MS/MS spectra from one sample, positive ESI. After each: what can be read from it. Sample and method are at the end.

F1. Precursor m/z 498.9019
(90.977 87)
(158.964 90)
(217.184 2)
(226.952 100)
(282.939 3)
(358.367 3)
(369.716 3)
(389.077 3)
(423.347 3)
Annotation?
Reads as salt cluster ion (C7H3O10F6Na6+). Estimated probability 0.96. Observed at 11.6 min.

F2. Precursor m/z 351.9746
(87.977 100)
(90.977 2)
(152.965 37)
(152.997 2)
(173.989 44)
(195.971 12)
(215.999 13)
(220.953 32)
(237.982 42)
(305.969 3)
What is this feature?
Reads as inorganic or metal-containing ion. Estimated probability 0.80. Observed at 11.6 min.

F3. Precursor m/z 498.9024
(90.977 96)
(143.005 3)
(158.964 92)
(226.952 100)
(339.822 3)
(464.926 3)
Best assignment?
Reads as salt cluster ion (C7H3O10F6Na6+). Estimated probability 0.96. Observed at 11.7 min.

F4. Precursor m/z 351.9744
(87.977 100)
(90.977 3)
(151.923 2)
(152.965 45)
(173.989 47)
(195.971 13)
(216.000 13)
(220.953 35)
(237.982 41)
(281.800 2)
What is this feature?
Reads as inorganic or metal-containing ion. Estimated probability 0.80. Observed at 11.7 min.

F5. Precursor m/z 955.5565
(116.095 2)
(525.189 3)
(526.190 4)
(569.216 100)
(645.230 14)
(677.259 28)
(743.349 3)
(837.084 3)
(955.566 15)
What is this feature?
Best ion formula, uncertain: C56H76N4NaO8+. Another ion of the same compound would help confirm this. Estimated probability 0.64. Observed at 11.7 min.

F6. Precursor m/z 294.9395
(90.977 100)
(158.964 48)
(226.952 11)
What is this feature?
Reads as inorganic or metal-containing ion. Estimated probability 0.80. Observed at 11.7 min.

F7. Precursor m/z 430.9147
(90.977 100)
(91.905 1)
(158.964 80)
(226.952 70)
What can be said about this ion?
Reads as salt cluster ion (C6H6O12Na7+). Estimated probability 0.84. Observed at 11.7 min.

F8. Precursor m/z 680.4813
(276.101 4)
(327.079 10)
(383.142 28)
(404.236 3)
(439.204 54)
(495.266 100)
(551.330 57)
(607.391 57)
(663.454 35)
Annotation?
[M+NH4]+ of C42H63O4P, probably Tris(2,4-di-tert-butylphenyl)phosphate, CC(C)(C)c1ccc(OP(=O)(Oc2ccc(C(C)(C)C)cc2C(C)(C)C)Oc2ccc(C(C)(C)C)cc2C(C)(C)C)c(C(C)(C)C)c1. Likely class: Organic phosphoric acids and derivatives. Estimated probability 0.84. Observed at 11.8 min.
Possible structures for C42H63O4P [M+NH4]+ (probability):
Tris(2,4-di-tert-butylphenyl)phosphate, CC(C)(C)c1ccc(OP(=O)(Oc2ccc(C(C)(C)C)cc2C(C)(C)C)Oc2ccc(C(C)(C)C)cc2C(C)(C)C)c(C(C)(C)C)c1, p=0.84
none of these, p=0.16
Peak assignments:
m/z 327.079 C18H16O4P+
m/z 383.142 C22H24O4P+
m/z 439.204 C26H32O4P+
m/z 495.266 C30H40O4P+
m/z 551.330 C34H48O4P+
m/z 607.391 C38H56O4P+ loss of C4H11N
m/z 663.454 C42H64O4P+ loss of NH3

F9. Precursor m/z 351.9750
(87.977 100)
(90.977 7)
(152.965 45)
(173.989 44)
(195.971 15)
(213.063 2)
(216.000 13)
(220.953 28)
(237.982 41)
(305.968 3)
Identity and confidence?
Reads as inorganic or metal-containing ion. Estimated probability 0.80. Observed at 11.9 min.

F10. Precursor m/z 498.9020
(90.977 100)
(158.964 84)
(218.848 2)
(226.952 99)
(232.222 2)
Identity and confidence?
Reads as salt cluster ion (C7H3O10F6Na6+). Estimated probability 0.96. Observed at 11.9 min.

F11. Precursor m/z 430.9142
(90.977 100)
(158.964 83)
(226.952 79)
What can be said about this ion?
Reads as salt cluster ion (C6H6O12Na7+). Estimated probability 0.84. Observed at 11.9 min.

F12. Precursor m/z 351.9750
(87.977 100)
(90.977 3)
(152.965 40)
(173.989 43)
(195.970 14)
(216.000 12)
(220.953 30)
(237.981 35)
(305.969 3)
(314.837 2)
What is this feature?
Reads as inorganic or metal-containing ion. Estimated probability 0.80. Observed at 12.0 min.

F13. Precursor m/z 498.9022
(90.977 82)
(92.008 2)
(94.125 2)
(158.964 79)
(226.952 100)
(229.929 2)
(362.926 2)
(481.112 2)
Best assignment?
Reads as salt cluster ion (C7H3O10F6Na6+). Estimated probability 0.96. Observed at 12.0 min.

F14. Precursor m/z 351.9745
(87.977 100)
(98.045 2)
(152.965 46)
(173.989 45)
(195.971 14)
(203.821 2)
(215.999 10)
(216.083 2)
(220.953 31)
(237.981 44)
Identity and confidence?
Reads as inorganic or metal-containing ion. Estimated probability 0.80. Observed at 12.1 min.

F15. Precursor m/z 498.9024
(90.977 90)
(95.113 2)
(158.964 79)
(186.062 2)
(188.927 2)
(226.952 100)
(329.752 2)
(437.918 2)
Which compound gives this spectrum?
Reads as salt cluster ion (C7H3O10F6Na6+). Estimated probability 0.96. Observed at 12.1 min.

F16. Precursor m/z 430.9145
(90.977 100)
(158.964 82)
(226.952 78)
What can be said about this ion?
Reads as salt cluster ion (C6H6O12Na7+). Estimated probability 0.84. Observed at 12.1 min.

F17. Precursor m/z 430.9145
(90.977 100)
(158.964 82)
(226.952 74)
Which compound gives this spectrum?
Reads as salt cluster ion (C6H6O12Na7+). Estimated probability 0.84. Observed at 12.2 min.

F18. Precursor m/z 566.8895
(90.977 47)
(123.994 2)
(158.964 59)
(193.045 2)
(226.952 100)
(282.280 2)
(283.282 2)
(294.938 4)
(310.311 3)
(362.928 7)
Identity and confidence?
Reads as inorganic or metal-containing ion. Estimated probability 0.80. Observed at 12.2 min.

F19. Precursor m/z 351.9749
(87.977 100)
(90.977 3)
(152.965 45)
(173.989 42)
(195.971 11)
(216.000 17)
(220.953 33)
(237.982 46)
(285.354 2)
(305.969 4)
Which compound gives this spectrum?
Reads as inorganic or metal-containing ion. Estimated probability 0.80. Observed at 12.2 min.

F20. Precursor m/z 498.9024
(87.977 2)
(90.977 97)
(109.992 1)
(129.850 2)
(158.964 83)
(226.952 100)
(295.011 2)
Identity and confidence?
Reads as salt cluster ion (C7H3O10F6Na6+). Estimated probability 0.96. Observed at 12.2 min.

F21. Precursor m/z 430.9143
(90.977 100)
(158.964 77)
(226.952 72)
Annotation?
Reads as salt cluster ion (C6H6O12Na7+). Estimated probability 0.84. Observed at 12.3 min.

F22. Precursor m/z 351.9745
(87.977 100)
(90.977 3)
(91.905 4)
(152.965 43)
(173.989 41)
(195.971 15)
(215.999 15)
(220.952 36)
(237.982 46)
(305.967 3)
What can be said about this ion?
Reads as inorganic or metal-containing ion. Estimated probability 0.80. Observed at 12.3 min.

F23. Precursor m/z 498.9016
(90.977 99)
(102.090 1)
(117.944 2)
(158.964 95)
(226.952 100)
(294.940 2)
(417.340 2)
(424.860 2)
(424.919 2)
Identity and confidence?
Reads as salt cluster ion (C7H3O10F6Na6+). Estimated probability 0.96. Observed at 12.3 min.

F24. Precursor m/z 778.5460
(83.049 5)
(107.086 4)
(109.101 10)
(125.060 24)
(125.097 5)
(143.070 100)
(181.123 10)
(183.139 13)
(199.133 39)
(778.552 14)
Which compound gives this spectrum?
Best ion formula, uncertain: C44H76NO10+. Estimated probability 0.51. Observed at 12.3 min.
Peak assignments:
m/z 83.049 C5H7O+
m/z 107.086 C8H11+
m/z 109.101 C8H13+
m/z 125.060 C7H9O2+
m/z 125.097 C8H13O+
m/z 143.070 C7H11O3+
m/z 181.123 C11H17O2+
m/z 183.139 C11H19O2+
m/z 199.133 C11H19O3+
m/z 778.552 C44H76NO10+ precursor

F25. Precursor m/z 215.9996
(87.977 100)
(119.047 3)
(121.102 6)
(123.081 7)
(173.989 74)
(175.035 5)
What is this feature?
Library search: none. Formula: undetermined. Neutral losses: C2H2O to 173.989. Observed at 12.3 min.

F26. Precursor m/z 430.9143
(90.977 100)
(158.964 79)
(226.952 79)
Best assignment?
Reads as salt cluster ion (C6H6O12Na7+). Estimated probability 0.84. Observed at 12.4 min.

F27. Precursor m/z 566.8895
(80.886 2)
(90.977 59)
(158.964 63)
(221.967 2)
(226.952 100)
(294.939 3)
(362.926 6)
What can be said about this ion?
Reads as inorganic or metal-containing ion. Estimated probability 0.80. Observed at 12.4 min.

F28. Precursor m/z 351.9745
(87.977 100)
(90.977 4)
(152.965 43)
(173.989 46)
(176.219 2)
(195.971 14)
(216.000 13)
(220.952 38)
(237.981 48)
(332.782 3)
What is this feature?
Reads as inorganic or metal-containing ion. Estimated probability 0.80. Observed at 12.4 min.

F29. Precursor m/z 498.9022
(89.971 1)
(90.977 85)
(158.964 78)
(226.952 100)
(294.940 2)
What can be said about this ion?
Reads as salt cluster ion (C7H3O10F6Na6+). Estimated probability 0.96. Observed at 12.4 min.

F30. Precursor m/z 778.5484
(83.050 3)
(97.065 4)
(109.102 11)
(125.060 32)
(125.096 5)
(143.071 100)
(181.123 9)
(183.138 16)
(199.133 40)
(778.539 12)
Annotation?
Best ion formula, uncertain: C44H76NO10+. Estimated probability 0.51. Observed at 12.4 min.
Peak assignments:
m/z 97.065 C6H9O+
m/z 109.102 C8H13+
m/z 125.060 C7H9O2+
m/z 125.096 C8H13O+
m/z 143.071 C7H11O3+
m/z 181.123 C11H17O2+
m/z 183.138 C11H19O2+
m/z 199.133 C11H19O3+
m/z 778.539 C44H76NO10+ precursor

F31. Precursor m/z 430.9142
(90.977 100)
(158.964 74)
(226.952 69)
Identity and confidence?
Reads as salt cluster ion (C6H6O12Na7+). Estimated probability 0.84. Observed at 12.4 min.

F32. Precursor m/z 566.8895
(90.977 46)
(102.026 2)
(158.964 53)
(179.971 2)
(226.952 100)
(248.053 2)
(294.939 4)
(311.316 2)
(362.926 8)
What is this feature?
Reads as inorganic or metal-containing ion. Estimated probability 0.80. Observed at 12.5 min.

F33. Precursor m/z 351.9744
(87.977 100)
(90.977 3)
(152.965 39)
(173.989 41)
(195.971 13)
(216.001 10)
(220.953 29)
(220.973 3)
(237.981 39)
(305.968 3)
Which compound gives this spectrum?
Reads as inorganic or metal-containing ion. Estimated probability 0.80. Observed at 12.5 min.

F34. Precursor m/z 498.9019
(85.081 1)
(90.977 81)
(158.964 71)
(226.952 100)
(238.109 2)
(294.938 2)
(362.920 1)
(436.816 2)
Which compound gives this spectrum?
Reads as salt cluster ion (C7H3O10F6Na6+). Estimated probability 0.96. Observed at 12.5 min.

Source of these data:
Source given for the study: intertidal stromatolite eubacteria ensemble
Mass spectrometer: Q Exactive
Preparation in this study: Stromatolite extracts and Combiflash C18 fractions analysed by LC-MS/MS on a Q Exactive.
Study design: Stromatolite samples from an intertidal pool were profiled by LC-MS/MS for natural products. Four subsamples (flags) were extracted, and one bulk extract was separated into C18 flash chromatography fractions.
Setting: intertidal pool
Project: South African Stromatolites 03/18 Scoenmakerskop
